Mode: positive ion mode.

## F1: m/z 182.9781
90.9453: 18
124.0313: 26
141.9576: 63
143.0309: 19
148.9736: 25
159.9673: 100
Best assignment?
Likely inorganic or metal-containing ion. A better scan would help confirm this. Elutes at 1.1 min.

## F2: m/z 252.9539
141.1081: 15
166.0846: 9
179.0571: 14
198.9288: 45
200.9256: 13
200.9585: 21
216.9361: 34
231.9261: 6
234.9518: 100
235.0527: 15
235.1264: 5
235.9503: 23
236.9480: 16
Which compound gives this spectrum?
Likely inorganic or metal-containing ion. Elutes at 1.1 min.

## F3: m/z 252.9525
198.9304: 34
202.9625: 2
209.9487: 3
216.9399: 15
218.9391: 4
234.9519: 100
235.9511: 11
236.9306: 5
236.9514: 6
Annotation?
Likely inorganic or metal-containing ion. Elutes at 1.2 min.

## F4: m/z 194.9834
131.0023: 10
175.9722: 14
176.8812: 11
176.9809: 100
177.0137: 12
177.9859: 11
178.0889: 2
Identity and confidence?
Likely inorganic or metal-containing ion. A better scan would help confirm this. Elutes at 1.2 min.

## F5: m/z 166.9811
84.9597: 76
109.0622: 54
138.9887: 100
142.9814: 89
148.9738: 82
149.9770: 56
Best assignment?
Likely inorganic or metal-containing ion. A better scan would help confirm this. Elutes at 1.2 min.

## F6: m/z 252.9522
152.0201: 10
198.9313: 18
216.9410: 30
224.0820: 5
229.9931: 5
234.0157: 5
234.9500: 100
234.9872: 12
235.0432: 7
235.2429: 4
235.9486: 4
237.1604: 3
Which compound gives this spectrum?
Likely inorganic or metal-containing ion. Elutes at 1.2 min.

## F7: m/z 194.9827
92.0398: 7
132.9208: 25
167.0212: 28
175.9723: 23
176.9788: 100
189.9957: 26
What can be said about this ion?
Likely inorganic or metal-containing ion. A better scan would help confirm this. Elutes at 1.2 min.

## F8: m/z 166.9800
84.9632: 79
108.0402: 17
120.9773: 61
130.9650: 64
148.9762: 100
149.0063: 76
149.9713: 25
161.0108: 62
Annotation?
Likely inorganic or metal-containing ion. A better scan would help confirm this. Elutes at 1.2 min.

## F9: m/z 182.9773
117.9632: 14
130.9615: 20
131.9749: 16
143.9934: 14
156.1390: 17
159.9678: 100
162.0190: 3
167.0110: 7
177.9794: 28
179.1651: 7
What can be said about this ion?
Likely inorganic or metal-containing ion. A better scan would help confirm this. Elutes at 1.2 min.

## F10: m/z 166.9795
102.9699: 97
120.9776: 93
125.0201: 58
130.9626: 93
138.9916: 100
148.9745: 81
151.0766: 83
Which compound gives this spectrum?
Likely inorganic or metal-containing ion. A better scan would help confirm this. Elutes at 1.2 min.

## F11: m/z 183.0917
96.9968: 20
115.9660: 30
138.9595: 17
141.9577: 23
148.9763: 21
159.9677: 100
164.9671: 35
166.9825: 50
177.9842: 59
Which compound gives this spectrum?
Likely inorganic or metal-containing ion. A better scan would help confirm this. Elutes at 1.4 min.

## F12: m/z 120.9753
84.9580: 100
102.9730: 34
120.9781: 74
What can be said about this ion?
Likely inorganic or metal-containing ion. A better scan would help confirm this. Elutes at 1.4 min.

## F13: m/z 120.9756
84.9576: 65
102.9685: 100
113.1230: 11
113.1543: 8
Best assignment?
Likely inorganic or metal-containing ion. A better scan would help confirm this. Elutes at 1.4 min.

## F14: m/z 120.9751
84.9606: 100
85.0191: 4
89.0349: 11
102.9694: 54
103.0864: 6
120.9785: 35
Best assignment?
Likely inorganic or metal-containing ion. A better scan would help confirm this. Elutes at 1.5 min.

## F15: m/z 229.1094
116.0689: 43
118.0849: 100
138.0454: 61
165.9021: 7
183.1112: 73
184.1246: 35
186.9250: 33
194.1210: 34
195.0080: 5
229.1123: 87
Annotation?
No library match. Formula: undetermined. Losses from the precursor: C3H9NO2 to 138.0454. Elutes at 1.5 min.

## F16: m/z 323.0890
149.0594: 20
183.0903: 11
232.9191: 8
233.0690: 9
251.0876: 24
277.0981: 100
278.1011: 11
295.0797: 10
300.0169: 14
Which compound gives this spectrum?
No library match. Tentative formulas, best first: C15H19N2O2S2+ (75% of fragment height). Elutes at 1.5 min.

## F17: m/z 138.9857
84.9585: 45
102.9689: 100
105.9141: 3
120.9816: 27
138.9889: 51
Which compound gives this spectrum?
Likely inorganic or metal-containing ion. A better scan would help confirm this. Elutes at 1.6 min.

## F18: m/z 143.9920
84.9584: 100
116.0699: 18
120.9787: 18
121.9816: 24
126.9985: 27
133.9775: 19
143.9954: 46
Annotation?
Likely inorganic or metal-containing ion. Elutes at 1.6 min.

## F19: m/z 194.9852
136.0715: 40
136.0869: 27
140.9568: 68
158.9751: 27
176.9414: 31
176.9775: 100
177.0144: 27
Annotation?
Likely inorganic or metal-containing ion. A better scan would help confirm this. Elutes at 1.7 min.

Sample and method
Sample origin: Homo sapiens
Mass spectrometer: maXis
Study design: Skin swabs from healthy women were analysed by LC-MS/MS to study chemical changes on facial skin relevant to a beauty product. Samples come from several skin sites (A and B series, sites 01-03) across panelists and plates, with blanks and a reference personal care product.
Material: facial skin swab
Method: C18 reverse phase, ESI positive, maXis
Extract: ethanol-water 1:1
Clinical group: healthy
Title: Shiseido skin samples
Tags: skin, beauty products
MassIVE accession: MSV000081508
